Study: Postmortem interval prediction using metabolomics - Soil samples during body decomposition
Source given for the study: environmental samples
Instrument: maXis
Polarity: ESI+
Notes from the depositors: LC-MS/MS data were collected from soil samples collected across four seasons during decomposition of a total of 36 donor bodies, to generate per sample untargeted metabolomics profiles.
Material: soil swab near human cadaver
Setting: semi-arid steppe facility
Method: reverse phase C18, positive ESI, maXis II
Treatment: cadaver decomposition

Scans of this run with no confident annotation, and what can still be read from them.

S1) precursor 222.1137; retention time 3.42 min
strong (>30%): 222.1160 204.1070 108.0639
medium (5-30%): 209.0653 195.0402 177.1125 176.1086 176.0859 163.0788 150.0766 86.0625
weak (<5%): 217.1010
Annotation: Precursor loses CH2O2 to 176.1086. Small ions: 108.0639 C3H10NO3+. No confident formula. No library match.

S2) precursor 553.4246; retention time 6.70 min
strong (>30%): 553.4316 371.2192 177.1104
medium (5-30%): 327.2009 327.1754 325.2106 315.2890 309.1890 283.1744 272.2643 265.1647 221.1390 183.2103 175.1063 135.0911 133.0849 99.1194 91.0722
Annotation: Tentative composition C29H61O9+. A better scan would help confirm this.

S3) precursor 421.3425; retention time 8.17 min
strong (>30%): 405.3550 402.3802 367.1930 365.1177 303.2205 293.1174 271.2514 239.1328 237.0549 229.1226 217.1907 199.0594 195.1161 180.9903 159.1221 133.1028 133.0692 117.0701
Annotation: No confident formula. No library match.
